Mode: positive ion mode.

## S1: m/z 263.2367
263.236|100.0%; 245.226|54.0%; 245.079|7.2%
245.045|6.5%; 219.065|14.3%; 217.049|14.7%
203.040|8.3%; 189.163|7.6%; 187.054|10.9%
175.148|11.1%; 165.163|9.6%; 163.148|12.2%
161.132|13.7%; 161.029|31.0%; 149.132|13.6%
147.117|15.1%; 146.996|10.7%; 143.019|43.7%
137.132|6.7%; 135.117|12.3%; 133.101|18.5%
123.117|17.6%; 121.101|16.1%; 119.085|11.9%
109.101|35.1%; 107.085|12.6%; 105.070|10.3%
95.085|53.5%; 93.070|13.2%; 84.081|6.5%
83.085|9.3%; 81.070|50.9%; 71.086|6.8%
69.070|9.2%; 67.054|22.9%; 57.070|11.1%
Precursor loses H2O to 245.226. By mass alone: 165.163 C12H21+, 163.148 C12H19+, 161.132 C12H17+, 149.132 C11H17+, 147.117 C11H15+, 137.132 C10H17+, 135.117 C10H15+, 133.101 C10H13+, 123.117 C9H15+, 121.101 C9H13+, 119.085 C9H11+, 109.101 C8H13+, 107.085 C8H11+, 105.070 C8H9+, 95.085 C7H11+, 93.070 C7H9+, 83.085 C6H11+, 81.070 C6H9+, 71.086 C5H11+, 69.070 C5H9+, 67.054 C5H7+, 57.070 C4H9+. tR 0.2 min.

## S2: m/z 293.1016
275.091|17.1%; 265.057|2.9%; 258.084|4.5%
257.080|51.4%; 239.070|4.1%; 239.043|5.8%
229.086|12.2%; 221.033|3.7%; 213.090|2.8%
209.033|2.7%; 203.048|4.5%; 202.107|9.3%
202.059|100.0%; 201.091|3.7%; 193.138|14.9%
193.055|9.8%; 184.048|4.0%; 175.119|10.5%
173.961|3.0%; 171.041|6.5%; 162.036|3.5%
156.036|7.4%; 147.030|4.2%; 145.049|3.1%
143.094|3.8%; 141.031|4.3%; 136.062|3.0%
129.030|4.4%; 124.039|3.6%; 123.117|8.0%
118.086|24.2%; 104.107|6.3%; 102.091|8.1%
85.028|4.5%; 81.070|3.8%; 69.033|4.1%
Composition C15H17O6+; not identified further. Much of the strong signal is not assigned to this ion. tR 0.3 min.

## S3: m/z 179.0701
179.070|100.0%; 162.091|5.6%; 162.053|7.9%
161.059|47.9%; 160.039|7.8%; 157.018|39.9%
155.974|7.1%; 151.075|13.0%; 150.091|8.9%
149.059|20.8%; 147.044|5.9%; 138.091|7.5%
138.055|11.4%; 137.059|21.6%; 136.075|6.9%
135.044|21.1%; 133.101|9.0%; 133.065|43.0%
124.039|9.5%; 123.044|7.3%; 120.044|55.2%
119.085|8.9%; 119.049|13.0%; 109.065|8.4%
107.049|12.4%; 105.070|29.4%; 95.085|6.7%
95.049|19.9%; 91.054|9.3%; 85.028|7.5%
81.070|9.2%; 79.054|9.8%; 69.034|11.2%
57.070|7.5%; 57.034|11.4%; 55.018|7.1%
Ion C10H11O3+, likely [M+H]+ of C10H10O3; structure open. Confidence 0.87. tR 0.3 min.
Assigned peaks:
m/z 179.070 C10H11O3+ precursor
m/z 161.059 C10H9O2+
m/z 151.075 C9H11O2+
m/z 149.059 C9H9O2+
m/z 147.044 C9H7O2+
m/z 137.059 C8H9O2+
m/z 135.044 C8H7O2+
m/z 133.065 C9H9O+
m/z 123.044 C7H7O2+
m/z 119.049 C8H7O+
m/z 109.065 C7H9O+
m/z 107.049 C7H7O+
m/z 105.070 C8H9+
m/z 95.085 C7H11+
m/z 95.049 C6H7O+
m/z 91.054 C7H7+
m/z 85.028 C4H5O2+
m/z 81.070 C6H9+
m/z 79.054 C6H7+
m/z 69.034 C4H5O+
m/z 57.034 C3H5O+
m/z 55.018 C3H3O+

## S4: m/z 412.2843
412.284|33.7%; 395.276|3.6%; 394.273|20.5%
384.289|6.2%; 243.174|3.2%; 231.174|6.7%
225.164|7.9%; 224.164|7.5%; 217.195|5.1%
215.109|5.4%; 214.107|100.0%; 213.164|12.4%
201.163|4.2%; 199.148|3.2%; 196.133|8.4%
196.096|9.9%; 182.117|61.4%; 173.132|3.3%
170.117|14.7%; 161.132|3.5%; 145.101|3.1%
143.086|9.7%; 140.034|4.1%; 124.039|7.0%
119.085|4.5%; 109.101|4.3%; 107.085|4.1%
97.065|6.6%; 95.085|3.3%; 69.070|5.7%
Composition C26H38NO3+; not identified further. Likely class: Prenol lipids. Confidence 0.99. tR 0.4 min.
Assigned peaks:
m/z 412.284 C26H38NO3+ precursor
m/z 394.273 C26H36NO2+
m/z 384.289 C25H38NO2+
m/z 231.174 C16H23O+
m/z 225.164 C17H21+
m/z 224.164 C13H22NO2+
m/z 217.195 C16H25+
m/z 213.164 C16H21+
m/z 201.163 C15H21+
m/z 196.133 C11H18NO2+
m/z 196.096 C10H14NO3+
m/z 182.117 C10H16NO2+
m/z 170.117 C9H16NO2+
m/z 143.086 C11H11+
m/z 140.034 C6H6NO3+
m/z 124.039 C6H6NO2+
m/z 119.085 C9H11+
m/z 109.101 C8H13+
m/z 107.085 C8H11+
m/z 97.065 C6H9O+
m/z 69.070 C5H9+

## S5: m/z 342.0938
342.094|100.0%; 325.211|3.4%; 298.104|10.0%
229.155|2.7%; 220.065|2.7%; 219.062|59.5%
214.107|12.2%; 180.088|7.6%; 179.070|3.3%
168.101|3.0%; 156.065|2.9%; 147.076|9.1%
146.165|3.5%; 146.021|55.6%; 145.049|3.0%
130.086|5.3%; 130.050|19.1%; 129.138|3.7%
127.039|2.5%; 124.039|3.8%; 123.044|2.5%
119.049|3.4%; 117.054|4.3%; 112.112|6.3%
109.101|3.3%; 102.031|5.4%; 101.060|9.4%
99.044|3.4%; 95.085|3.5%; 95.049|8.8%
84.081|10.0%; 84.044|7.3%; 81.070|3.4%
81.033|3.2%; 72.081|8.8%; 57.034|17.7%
Tentative composition C16H17NNaO6+. Another ion of the same compound would help confirm this. Confidence 0.60. tR 0.4 min.
Assigned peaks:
m/z 342.094 C16H17NNaO6+ precursor
m/z 298.104 C15H17NNaO4+
m/z 219.062 C10H12NaO4+
m/z 179.070 C10H11O3+
m/z 168.101 C9H14NO2+
m/z 156.065 C7H10NO3+
m/z 146.021 C6H5NNaO2+
m/z 145.049 C6H9O4+
m/z 130.086 C6H12NO2+
m/z 130.050 C5H8NO3+
m/z 127.039 C6H7O3+
m/z 124.039 C6H6NO2+
m/z 123.044 C7H7O2+
m/z 119.049 C8H7O+
m/z 117.054 C5H9O3+
m/z 109.101 C8H13+
m/z 102.031 C5H5NNa+
m/z 101.060 C5H9O2+
m/z 99.044 C5H7O2+
m/z 95.085 C7H11+
m/z 95.049 C6H7O+
m/z 84.081 C5H10N+
m/z 84.044 C4H6NO+
m/z 81.070 C6H9+
m/z 81.033 C5H5O+
m/z 72.081 C4H10N+
m/z 57.034 C3H5O+

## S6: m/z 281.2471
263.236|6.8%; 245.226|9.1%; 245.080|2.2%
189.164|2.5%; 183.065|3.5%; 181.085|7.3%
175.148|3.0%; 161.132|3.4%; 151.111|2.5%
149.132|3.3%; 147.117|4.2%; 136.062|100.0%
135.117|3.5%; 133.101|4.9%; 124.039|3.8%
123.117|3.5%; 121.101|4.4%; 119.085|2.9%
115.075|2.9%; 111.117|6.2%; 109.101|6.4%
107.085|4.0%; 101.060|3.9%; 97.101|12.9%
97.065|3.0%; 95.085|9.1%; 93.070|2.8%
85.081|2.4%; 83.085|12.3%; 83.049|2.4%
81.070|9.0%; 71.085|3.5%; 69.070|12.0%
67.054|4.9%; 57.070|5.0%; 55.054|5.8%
Composition C18H33O2+; not identified further. Much of the strong signal is not assigned to this ion. tR 0.4 min.

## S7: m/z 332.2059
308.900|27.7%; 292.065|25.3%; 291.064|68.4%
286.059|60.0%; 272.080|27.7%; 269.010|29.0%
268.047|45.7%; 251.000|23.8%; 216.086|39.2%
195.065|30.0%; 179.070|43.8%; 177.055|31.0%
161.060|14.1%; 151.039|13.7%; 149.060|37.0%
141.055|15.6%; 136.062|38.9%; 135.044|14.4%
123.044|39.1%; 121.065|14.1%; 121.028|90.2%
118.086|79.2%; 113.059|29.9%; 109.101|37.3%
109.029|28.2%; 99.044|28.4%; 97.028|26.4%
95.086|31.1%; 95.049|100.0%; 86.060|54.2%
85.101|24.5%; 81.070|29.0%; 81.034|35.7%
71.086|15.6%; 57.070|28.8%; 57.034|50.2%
Tentative composition C16H30NO6+. This scan alone may not settle the call. Confidence 0.77. tR 0.5 min.
Assigned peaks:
m/z 216.086 C9H14NO5+
m/z 179.070 C10H11O3+
m/z 177.055 C10H9O3+
m/z 161.060 C10H9O2+
m/z 151.039 C8H7O3+
m/z 149.060 C9H9O2+
m/z 141.055 C7H9O3+
m/z 135.044 C8H7O2+
m/z 123.044 C7H7O2+
m/z 121.065 C8H9O+
m/z 121.028 C7H5O2+
m/z 113.059 C6H9O2+
m/z 109.101 C8H13+
m/z 109.029 C6H5O2+
m/z 99.044 C5H7O2+
m/z 97.028 C5H5O2+
m/z 95.086 C7H11+
m/z 95.049 C6H7O+
m/z 85.101 C6H13+
m/z 81.070 C6H9+
m/z 81.034 C5H5O+
m/z 71.086 C5H11+
m/z 57.070 C4H9+
m/z 57.034 C3H5O+

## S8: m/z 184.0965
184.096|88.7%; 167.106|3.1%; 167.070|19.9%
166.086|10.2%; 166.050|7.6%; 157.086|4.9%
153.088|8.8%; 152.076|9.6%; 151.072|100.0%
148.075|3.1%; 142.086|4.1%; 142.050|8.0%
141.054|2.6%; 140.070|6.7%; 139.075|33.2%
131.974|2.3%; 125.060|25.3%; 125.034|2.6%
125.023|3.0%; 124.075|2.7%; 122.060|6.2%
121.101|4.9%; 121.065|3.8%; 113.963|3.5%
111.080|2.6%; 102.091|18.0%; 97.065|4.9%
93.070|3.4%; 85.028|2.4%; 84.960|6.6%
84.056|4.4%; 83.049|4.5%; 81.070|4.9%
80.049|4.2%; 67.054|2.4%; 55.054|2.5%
Composition C9H14NO3+; not identified further. Confidence 0.91. tR 0.5 min.
Assigned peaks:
m/z 184.096 C9H14NO3+ precursor
m/z 167.070 C9H11O3+
m/z 166.086 C9H12NO2+
m/z 157.086 C8H13O3+
m/z 142.086 C7H12NO2+
m/z 142.050 C6H8NO3+
m/z 140.070 C7H10NO2+
m/z 139.075 C8H11O2+
m/z 125.060 C7H9O2+
m/z 122.060 C7H8NO+
m/z 102.091 C5H12NO+
m/z 97.065 C6H9O+
m/z 83.049 C5H7O+
m/z 81.070 C6H9+
m/z 80.049 C5H6N+

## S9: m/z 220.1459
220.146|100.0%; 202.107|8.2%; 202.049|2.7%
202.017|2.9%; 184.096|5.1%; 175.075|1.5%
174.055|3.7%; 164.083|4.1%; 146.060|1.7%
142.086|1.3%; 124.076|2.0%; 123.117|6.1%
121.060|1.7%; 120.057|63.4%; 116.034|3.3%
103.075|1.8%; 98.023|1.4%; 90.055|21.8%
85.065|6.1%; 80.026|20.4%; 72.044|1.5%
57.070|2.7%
Ion C11H23ClNO+, likely [M+H]+ of C11H22ClNO; structure open. Confidence 0.77. tR 0.5 min.
Assigned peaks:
m/z 220.146 C11H23ClNO+ precursor
m/z 164.083 C7H15ClNO+
m/z 123.117 C9H15+
m/z 120.057 C5H11ClN+
m/z 85.065 C5H9O+
m/z 80.026 C2H7ClN+
m/z 57.070 C4H9+
Structure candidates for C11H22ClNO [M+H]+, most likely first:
CC1(C)CC(O)CC(C)(C)N1CCCl (in silico), p=18%
something else, p=82%

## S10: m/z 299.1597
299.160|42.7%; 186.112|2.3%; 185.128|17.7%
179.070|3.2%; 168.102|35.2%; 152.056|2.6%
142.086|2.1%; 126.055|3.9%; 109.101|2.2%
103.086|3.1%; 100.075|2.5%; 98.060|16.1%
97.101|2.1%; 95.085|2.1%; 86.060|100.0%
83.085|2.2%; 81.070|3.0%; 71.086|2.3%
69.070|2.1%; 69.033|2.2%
Tentative composition C14H23N2O5+. Confidence 0.71. tR 0.5 min.
Assigned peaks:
m/z 299.160 C14H23N2O5+ precursor
m/z 185.128 C9H17N2O2+
m/z 168.102 C9H14NO2+
m/z 98.060 C5H8NO+
m/z 86.060 C4H8NO+

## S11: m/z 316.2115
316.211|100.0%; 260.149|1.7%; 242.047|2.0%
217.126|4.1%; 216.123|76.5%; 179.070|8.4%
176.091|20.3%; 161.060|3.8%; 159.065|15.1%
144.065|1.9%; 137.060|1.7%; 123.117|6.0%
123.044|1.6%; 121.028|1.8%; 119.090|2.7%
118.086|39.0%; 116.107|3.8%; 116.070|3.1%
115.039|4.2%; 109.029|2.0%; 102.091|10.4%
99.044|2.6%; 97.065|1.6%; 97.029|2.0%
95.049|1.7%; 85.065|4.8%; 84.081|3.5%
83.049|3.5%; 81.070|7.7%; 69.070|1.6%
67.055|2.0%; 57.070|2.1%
[M+H]+ of C16H29NO5; best candidate, uncertain: COC(=O)CCC(=O)OCCN1C(C)(C)CC(O)CC1(C)C. Confidence 0.61. tR 0.5 min.
Assigned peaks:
m/z 316.211 C16H30NO5+ precursor
m/z 216.123 C10H18NO4+
m/z 176.091 C7H14NO4+
m/z 161.060 C10H9O2+
m/z 159.065 C7H11O4+
m/z 123.117 C9H15+
m/z 118.086 C5H12NO2+
m/z 116.107 C6H14NO+
m/z 116.070 C5H10NO2+
m/z 115.039 C5H7O3+
m/z 102.091 C5H12NO+
m/z 85.065 C5H9O+
m/z 84.081 C5H10N+
m/z 83.049 C5H7O+
m/z 81.070 C6H9+
Structure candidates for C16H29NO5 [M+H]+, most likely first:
COC(=O)CCC(=O)OCCN1C(C)(C)CC(O)CC1(C)C, p=61%
C=C(CC(=O)OC)OOCCN1C(C)(C)CC(O)CC1(C)C, p=6%
COC(=O)CCC(=O)OCCN1C(C)(C)CCC(O)C1(C)C, p=3%
something else, p=30%

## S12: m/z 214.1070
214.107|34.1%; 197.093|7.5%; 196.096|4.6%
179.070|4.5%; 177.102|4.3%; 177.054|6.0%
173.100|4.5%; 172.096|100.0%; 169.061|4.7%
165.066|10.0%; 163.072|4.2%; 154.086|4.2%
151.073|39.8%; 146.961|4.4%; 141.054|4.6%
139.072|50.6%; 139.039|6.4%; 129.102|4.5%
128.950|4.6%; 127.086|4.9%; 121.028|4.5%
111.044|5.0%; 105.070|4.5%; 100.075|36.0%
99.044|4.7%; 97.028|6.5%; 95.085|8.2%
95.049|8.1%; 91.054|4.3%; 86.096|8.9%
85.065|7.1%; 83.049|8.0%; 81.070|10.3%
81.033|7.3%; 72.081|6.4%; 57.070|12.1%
Ion C10H16NO4+, likely [M+H]+ of C10H15NO4; structure open. Confidence 0.81. tR 0.6 min.
Assigned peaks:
m/z 214.107 C10H16NO4+ precursor
m/z 196.096 C10H14NO3+
m/z 179.070 C10H11O3+
m/z 172.096 C8H14NO3+
m/z 154.086 C8H12NO2+
m/z 141.054 C7H9O3+
m/z 139.039 C7H7O3+
m/z 121.028 C7H5O2+
m/z 111.044 C6H7O2+
m/z 105.070 C8H9+
m/z 100.075 C5H10NO+
m/z 99.044 C5H7O2+
m/z 97.028 C5H5O2+
m/z 95.085 C7H11+
m/z 95.049 C6H7O+
m/z 91.054 C7H7+
m/z 86.096 C5H12N+
m/z 85.065 C5H9O+
m/z 83.049 C5H7O+
m/z 81.070 C6H9+
m/z 81.033 C5H5O+
m/z 72.081 C4H10N+
m/z 57.070 C4H9+

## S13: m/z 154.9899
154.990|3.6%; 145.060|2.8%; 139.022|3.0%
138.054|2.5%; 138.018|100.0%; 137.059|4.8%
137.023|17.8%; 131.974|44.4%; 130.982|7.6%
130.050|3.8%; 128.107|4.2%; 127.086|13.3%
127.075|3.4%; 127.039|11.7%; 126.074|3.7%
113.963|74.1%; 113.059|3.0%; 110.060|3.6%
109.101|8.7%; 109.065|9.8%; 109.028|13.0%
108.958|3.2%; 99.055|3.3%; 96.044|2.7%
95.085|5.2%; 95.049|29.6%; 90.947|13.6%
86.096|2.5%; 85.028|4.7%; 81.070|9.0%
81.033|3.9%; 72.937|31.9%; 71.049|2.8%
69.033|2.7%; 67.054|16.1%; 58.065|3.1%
Probably not a sample metabolite as such: iron adduct ion, FeC4H7N2O+. Confidence 0.92. tR 0.6 min.

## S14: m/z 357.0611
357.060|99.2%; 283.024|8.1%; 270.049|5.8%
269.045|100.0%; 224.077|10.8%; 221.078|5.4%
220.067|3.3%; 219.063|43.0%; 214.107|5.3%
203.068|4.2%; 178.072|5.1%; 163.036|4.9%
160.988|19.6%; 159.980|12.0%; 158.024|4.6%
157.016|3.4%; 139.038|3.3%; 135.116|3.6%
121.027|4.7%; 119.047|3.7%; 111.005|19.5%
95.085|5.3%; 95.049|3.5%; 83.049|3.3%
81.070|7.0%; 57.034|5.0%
By mass alone: 95.085 C7H11+, 81.070 C6H9+. tR 0.6 min.

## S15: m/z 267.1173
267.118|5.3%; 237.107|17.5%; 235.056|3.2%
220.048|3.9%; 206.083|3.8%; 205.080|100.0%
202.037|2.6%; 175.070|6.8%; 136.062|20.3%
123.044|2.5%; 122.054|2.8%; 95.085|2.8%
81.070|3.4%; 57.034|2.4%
Ion C8H16N6NaO3+, likely [M+Na]+ of C8H16N6O3; structure open. Confidence 0.77. tR 0.7 min.
Assigned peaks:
m/z 267.118 C8H16N6NaO3+ precursor
m/z 237.107 C7H14N6NaO2+
m/z 205.080 C6H10N6NaO+
m/z 136.062 C5H6N5+
Structure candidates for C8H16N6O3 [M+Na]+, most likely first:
COCN(COC)c1nc(N)nc(NCO)n1, p=47%
COCNc1nc(NCO)nc(NCOC)n1, p=10%
COCNc1nc(N)nc(N(CO)COC)n1, p=5%
something else, p=38%

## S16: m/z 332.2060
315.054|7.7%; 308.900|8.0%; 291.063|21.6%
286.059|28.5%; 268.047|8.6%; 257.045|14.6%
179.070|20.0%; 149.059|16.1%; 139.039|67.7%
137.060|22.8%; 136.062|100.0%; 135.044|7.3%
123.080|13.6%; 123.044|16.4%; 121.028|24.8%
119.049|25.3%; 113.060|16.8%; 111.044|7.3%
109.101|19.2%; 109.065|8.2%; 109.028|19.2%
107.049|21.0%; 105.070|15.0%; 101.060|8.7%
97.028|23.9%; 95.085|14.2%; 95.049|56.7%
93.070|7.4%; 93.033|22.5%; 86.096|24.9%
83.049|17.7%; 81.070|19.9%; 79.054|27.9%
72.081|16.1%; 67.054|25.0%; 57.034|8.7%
Tentative composition C16H30NO6+. This scan alone may not settle the call. Confidence 0.77. tR 0.7 min.
Assigned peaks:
m/z 179.070 C10H11O3+
m/z 149.059 C9H9O2+
m/z 139.039 C7H7O3+
m/z 137.060 C8H9O2+
m/z 135.044 C8H7O2+
m/z 123.080 C8H11O+
m/z 123.044 C7H7O2+
m/z 121.028 C7H5O2+
m/z 119.049 C8H7O+
m/z 113.060 C6H9O2+
m/z 111.044 C6H7O2+
m/z 109.101 C8H13+
m/z 109.065 C7H9O+
m/z 109.028 C6H5O2+
m/z 107.049 C7H7O+
m/z 105.070 C8H9+
m/z 101.060 C5H9O2+
m/z 97.028 C5H5O2+
m/z 95.085 C7H11+
m/z 95.049 C6H7O+
m/z 93.070 C7H9+
m/z 93.033 C6H5O+
m/z 83.049 C5H7O+
m/z 81.070 C6H9+
m/z 79.054 C6H7+
m/z 67.054 C5H7+
m/z 57.034 C3H5O+

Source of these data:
Source: Alternaria
Acquired on: Q Exactive
Study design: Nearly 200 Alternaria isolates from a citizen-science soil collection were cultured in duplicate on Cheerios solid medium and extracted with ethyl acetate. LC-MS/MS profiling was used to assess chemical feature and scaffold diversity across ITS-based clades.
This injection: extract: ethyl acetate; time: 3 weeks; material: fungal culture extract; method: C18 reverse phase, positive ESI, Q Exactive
Dataset: Chemical and Genetic Fungal Diversity
Keywords: LCMS, ALTERNARIA
